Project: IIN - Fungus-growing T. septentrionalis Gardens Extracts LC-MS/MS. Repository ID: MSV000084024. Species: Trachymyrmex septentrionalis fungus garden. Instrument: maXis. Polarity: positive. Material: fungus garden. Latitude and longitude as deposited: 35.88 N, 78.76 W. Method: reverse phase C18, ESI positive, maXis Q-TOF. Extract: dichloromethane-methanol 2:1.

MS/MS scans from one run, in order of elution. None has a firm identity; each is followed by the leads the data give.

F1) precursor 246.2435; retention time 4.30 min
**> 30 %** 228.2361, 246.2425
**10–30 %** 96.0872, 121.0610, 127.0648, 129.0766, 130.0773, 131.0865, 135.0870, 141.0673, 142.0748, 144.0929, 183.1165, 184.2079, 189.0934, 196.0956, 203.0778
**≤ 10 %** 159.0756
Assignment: Ion formula probably C14H32NO2+. This scan alone may not settle the call. Much of the strong signal is not assigned to this ion.

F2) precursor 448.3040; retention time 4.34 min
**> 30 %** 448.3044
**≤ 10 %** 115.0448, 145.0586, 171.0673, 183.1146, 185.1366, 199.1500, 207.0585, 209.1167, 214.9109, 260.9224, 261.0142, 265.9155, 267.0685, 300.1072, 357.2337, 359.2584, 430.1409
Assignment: Ion formula probably C26H42NO5+.

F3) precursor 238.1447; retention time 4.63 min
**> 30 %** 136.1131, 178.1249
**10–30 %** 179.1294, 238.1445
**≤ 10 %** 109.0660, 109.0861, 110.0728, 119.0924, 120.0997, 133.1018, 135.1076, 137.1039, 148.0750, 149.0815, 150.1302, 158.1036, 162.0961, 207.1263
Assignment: Ion formula C13H20NO3+; adduct and structure open. This scan alone may not settle the call. Much of the strong signal is not assigned to this ion.

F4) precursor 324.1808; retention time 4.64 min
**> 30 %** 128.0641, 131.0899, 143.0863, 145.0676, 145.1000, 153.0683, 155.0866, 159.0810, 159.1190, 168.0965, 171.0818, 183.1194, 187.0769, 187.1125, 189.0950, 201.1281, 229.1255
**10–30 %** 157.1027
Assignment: Ion formula C17H26NO5+; adduct and structure open. This scan alone may not settle the call. Much of the strong signal is not assigned to this ion.

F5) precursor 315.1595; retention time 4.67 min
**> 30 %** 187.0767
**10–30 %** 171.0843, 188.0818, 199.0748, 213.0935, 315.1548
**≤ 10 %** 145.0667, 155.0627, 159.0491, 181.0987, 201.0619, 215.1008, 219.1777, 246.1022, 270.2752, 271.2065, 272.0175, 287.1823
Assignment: Ion C19H23O4+, likely [M+H]+ of C19H22O4; structure open. This scan alone may not settle the call.
Annotated peaks: 199.0748 C13H11O2+ (loss of C6H12O2) | 187.0767 C12H11O2+ (loss of C7H12O2)

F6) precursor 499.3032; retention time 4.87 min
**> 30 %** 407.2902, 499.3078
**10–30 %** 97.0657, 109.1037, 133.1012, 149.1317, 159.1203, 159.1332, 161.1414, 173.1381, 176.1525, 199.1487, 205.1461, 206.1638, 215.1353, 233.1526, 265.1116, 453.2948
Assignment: Ion formula probably C30H43O6+. This scan alone may not settle the call. Much of the strong signal is not assigned to this ion.

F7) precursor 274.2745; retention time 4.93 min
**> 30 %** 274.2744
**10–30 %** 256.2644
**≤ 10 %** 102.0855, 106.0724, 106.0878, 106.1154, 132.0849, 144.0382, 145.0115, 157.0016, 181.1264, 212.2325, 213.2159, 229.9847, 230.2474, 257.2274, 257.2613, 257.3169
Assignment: Ion formula probably C16H36NO2+.
Annotated peaks: 274.2744 C16H36NO2+ (precursor) | 256.2644 C16H34NO+ (loss of H2O) | 230.2474 C14H32NO+ (loss of C2H4O)

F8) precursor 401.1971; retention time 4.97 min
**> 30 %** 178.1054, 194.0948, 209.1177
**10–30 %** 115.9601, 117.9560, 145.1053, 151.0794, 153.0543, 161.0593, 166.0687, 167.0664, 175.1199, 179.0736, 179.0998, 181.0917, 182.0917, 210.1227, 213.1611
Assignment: Ion formula probably C23H29O6+. This scan alone may not settle the call. Much of the strong signal is not assigned to this ion.

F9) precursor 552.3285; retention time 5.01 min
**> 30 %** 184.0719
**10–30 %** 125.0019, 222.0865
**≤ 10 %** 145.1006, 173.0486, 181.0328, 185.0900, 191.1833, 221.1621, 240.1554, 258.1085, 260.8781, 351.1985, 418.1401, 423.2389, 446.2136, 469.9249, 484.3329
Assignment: Ion formula probably C26H51NO9P+.
Annotated peaks: 258.1085 C8H21NO6P+ | 184.0719 C5H15NO4P+ | 145.1006 C11H13+

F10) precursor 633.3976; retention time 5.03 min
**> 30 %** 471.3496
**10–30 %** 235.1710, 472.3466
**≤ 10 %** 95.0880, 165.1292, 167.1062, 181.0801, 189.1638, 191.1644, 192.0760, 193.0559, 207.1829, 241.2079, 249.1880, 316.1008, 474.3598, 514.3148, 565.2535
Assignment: Ion formula probably C36H57O9+.
Annotated peaks: 471.3496 C30H47O4+ (loss of C6H10O5) | 235.1710 C15H23O2+ | 189.1638 C14H21+

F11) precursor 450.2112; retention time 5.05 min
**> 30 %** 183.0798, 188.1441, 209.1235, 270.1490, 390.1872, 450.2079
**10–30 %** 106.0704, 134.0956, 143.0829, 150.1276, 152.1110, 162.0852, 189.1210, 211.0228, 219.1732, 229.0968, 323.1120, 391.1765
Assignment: Losses from the precursor: C6H12O6 to 270.1490. Fragments with one fitting formula: 150.1276 C10H16N+.

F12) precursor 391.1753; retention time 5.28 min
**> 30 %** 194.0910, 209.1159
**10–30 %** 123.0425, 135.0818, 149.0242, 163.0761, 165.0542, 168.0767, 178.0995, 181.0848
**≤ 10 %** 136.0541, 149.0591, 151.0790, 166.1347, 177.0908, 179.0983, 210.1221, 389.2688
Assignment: Likely COc1cc(CC(C)Oc2c(OC)cc(C=O)cc2OC)cc(OC)c1OC (C21H26O7, [M+H]+). Likely class: Benzene and substituted derivatives.
Annotated peaks: 209.1159 C12H17O3+ (piece *C(C)Cc1cc(OC)c(OC)c(OC)c1) | 181.0848 C10H13O3+ (piece *Cc1cc(OC)c(OC)c(OC)c1) | 177.0908 C11H13O2+ | 165.0542 C9H9O3+ | 163.0761 C10H11O2+ | 149.0591 C9H9O2+ | 149.0242 C8H5O3+
Possible structures for C21H26O7 [M+H]+ (probability): COc1cc(CC(C)Oc2c(OC)cc(C=O)cc2OC)cc(OC)c1OC 71% | not listed 29%

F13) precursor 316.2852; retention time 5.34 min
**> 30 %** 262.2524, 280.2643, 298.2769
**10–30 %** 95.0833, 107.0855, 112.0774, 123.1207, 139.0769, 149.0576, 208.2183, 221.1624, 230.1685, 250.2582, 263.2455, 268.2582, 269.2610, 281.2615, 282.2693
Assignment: Ion formula C18H38NO3+; adduct and structure open.

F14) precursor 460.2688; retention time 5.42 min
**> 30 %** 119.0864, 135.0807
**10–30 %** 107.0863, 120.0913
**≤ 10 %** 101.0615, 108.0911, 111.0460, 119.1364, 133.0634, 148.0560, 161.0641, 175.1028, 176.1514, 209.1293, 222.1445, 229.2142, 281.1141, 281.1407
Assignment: Ion formula probably C26H38NO6+.
Annotated peaks: 135.0807 C9H11O+ | 133.0634 C9H9O+ | 119.0864 C9H11+ | 107.0863 C8H11+

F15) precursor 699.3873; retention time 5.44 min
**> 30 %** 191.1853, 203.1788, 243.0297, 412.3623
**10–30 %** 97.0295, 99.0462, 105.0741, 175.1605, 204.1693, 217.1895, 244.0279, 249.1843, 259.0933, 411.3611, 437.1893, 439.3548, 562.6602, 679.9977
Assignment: Fragments with one fitting formula: 97.0295 C5H5O2+.
